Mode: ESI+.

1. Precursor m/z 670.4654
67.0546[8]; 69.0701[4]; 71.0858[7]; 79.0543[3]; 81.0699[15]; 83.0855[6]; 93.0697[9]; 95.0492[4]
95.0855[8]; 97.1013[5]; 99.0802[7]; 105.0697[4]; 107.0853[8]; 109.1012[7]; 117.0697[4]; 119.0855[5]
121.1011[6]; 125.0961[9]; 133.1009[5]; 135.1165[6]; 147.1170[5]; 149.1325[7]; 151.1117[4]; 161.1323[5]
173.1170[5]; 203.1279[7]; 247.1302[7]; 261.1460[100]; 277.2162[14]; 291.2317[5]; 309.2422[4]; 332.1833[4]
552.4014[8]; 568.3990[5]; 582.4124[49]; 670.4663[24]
Fragments with one fitting formula: 173.1170 C9H17O3+, 161.1323 C12H17+, 149.1325 C11H17+, 125.0961 C8H13O+, 109.1012 C8H13+, 107.0853 C8H11+, 99.0802 C6H11O+, 95.0855 C7H11+, 93.0697 C7H9+, 83.0855 C6H11+, 81.0699 C6H9+, 71.0858 C5H11+, 67.0546 C5H7+. No confident formula. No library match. Retention time: 516 s.

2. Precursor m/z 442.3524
55.0547[26] "C4H7+"; 67.0546[76] "C5H7+"; 69.0701[47] "C5H9+"; 71.0857[46] "C5H11+"; 79.0544[28] "C6H7+"; 81.0701[81] "C6H9+"; 83.0495[19] "C5H7O+"; 83.0856[33] "C6H11+"
91.0540[18] "C7H7+"; 93.0698[66] "C7H9+"; 95.0489[31] "C6H7O+"; 95.0854[50] "C7H11+"; 97.1011[45] "C7H13+"; 99.0804[65] "C6H11O+"; 105.0699[25] "C8H9+"; 107.0853[50] "C8H11+"
109.1012[77] "C8H13+"; 119.0856[31] "C9H11+"; 121.1011[38]; 123.1165[22] "C9H15+"; 125.0960[50] "C8H13O+"; 133.1013[21]; 135.1168[29]; 139.1117[34] "C9H15O+"
147.1168[29]; 149.1324[33] "C11H17+"; 155.1063[27] "C9H15O2+"; 159.1172[18] "C12H15+"; 161.1324[29] "C12H17+"; 163.1476[17] "C12H19+"; 173.1173[84] "C9H17O3+"; 175.1479[20] "C13H19+"
187.1326[27] "C10H19O3+"; 193.1224[17] "C12H17O2+"; 203.1283[19] "C10H19O4+"; 277.2163[100]
C25H48NO5+; most likely C25H44O5 as [M+NH4]+. No structure assigned. A better scan would help confirm this. Retention time: 519 s.

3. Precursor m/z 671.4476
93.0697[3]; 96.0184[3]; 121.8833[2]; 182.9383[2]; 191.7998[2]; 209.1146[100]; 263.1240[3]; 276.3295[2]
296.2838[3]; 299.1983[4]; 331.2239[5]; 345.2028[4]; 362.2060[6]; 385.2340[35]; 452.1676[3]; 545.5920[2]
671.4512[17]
Formula candidates: C38H64NaO8+ 0.12. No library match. Retention time: 525 s.

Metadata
Source given for the study: environmental samples
MS platform: Q Exactive
Method: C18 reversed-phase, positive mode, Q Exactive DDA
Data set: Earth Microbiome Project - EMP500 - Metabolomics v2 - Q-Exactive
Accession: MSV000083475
